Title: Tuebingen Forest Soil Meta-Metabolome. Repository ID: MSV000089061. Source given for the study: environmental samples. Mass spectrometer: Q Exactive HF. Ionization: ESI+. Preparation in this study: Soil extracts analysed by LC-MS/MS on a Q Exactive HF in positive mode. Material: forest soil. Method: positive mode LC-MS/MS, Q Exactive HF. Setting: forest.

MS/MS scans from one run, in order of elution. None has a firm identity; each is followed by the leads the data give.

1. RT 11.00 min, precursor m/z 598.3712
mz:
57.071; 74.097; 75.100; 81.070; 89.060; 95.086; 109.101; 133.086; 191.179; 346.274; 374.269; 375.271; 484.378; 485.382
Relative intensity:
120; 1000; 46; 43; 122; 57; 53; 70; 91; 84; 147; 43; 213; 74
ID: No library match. Candidate ion formulas, none certain: C33H53NNaO7+ (79% of fragment height). Small ions: 109.101 C8H13+, 95.086 C7H11+, 89.060 C4H9O2+, 74.097 C4H12N+.

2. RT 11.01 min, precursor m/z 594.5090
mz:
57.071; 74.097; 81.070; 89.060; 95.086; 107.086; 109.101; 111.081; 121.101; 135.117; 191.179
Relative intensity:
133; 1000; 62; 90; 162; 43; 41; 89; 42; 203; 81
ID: Tentative composition C36H68NO5+. This ion alone may not settle the call.
Assigned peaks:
  m/z 191.179 C14H23+
  m/z 111.081 C7H11O+
  m/z 109.101 C8H13+
  m/z 107.086 C8H11+
  m/z 95.086 C7H11+
  m/z 81.070 C6H9+
  m/z 74.097 C4H12N+
  m/z 57.071 C4H9+

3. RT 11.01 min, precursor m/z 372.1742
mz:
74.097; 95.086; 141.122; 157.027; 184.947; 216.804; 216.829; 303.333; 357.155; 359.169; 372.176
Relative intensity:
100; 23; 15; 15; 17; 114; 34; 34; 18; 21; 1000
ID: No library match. No formula scored well. Small ions: 95.086 C7H11+, 74.097 C4H12N+.

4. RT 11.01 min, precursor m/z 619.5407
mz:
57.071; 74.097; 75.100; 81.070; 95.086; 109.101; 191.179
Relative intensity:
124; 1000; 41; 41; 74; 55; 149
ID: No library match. Candidate ion formulas, none certain: C38H71N2O4+ (79% of fragment height). If C38H71N2O4+: fragments: 191.179 C14H23+, 109.101 C8H13+, 95.086 C7H11+, 81.070 C6H9+, 74.097 C4H12N+, 57.071 C4H9+.

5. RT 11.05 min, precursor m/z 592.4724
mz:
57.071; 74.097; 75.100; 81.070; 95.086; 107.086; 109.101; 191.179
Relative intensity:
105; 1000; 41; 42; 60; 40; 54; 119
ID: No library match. Candidate ion formulas, none certain: C39H62NO3+ (76% of fragment height). If C39H62NO3+: peaks explained: 191.179 C14H23+, 109.101 C8H13+, 107.086 C8H11+, 95.086 C7H11+, 81.070 C6H9+, 74.097 C4H12N+, 57.071 C4H9+.

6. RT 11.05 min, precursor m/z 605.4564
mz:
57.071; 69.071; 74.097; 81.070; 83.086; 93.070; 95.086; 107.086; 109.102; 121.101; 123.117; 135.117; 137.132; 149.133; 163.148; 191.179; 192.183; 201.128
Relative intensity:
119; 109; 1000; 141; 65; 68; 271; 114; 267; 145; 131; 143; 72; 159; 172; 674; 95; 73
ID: The ion is C40H61O4+.
Assigned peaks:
  m/z 201.128 C14H17O+
  m/z 191.179 C14H23+
  m/z 163.148 C12H19+
  m/z 149.133 C11H17+
  m/z 137.132 C10H17+
  m/z 109.102 C8H13+
  m/z 107.086 C8H11+
  m/z 95.086 C7H11+
  m/z 93.070 C7H9+
  m/z 83.086 C6H11+
  m/z 81.070 C6H9+
  m/z 69.071 C5H9+
  m/z 57.071 C4H9+

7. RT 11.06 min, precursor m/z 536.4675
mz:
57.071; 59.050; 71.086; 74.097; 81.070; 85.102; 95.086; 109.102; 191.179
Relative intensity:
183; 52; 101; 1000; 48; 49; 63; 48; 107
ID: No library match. Candidate ion formulas, none certain: C33H62NO4+ (66% of fragment height). If C33H62NO4+: main product ions: 191.179 C14H23+, 109.102 C8H13+, 95.086 C7H11+, 85.102 C6H13+, 81.070 C6H9+, 74.097 C4H12N+, 71.086 C5H11+, 59.050 C3H7O+, 57.071 C4H9+.

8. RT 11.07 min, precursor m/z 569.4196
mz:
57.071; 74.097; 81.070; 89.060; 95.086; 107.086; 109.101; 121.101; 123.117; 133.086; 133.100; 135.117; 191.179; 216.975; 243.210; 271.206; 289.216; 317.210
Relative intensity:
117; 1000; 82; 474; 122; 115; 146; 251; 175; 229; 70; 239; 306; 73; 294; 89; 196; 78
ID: Likely formula C36H56O5 ([M+H]+, ion C36H57O5+). This scan alone may not settle the call.
Assigned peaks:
  m/z 289.216 C19H29O2+
  m/z 271.206 C19H27O+
  m/z 243.210 C18H27+
  m/z 191.179 C14H23+
  m/z 109.101 C8H13+
  m/z 107.086 C8H11+
  m/z 95.086 C7H11+
  m/z 81.070 C6H9+
  m/z 57.071 C4H9+
